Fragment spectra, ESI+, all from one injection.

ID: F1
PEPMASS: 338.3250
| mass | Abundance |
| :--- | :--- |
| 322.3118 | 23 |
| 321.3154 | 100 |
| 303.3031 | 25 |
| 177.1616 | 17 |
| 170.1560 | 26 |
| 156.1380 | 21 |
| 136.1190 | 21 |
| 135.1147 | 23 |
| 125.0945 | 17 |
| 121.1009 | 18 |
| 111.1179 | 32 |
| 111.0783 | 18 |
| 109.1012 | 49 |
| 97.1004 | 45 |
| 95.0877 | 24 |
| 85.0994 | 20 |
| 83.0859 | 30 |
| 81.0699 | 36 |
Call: Fragments with one fitting formula: 121.1009 C9H13+, 109.1012 C8H13+, 97.1004 C7H13+, 83.0859 C6H11+, 81.0699 C6H9+. Retention 8.4 min.

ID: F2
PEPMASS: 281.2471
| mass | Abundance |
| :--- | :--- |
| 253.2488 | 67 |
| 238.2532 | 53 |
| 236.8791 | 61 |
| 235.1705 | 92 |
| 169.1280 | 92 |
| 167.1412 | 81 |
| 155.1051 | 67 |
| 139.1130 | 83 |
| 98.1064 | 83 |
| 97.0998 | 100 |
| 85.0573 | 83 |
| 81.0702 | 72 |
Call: The ion is C18H33O2+. A better scan would help confirm this. Much of the strong signal is not assigned to this ion. Retention 8.4 min.

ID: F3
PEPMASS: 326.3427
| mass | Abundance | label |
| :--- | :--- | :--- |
| 326.3397 | 100 | C21H44NO+ (precursor) |
| 318.6996 | 3 |  |
| 289.2202 | 3 |  |
| 286.6951 | 5 |  |
| 286.3058 | 3 |  |
| 285.2938 | 6 |  |
| 284.2928 | 68 | C18H38NO+ (C3H6 lost) |
| 266.2859 | 3 |  |
| 264.2321 | 3 |  |
| 251.9714 | 3 |  |
| 250.0974 | 3 |  |
| 205.9455 | 4 |  |
| 203.8888 | 3 |  |
| 177.0896 | 4 |  |
| 125.0974 | 3 |  |
| 98.9841 | 3 |  |
| 87.0465 | 3 |  |
| 84.0799 | 4 | C5H10N+ |
Call: The ion is C21H44NO+. A better scan would help confirm this. Retention 8.4 min.
Ranked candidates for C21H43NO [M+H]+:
N-propyloctadecanamide, CCCCCCCCCCCCCCCCCC(=O)NCCC, p=13%
other, p=87%

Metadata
Source: Homo sapiens
MS platform: maXis impact HD
Material: stool (fecal swab)
Method: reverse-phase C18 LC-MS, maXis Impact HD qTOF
Extract: 90% ethanol-water
Title: American Gut Phase 1 - Metabolomics
Accession: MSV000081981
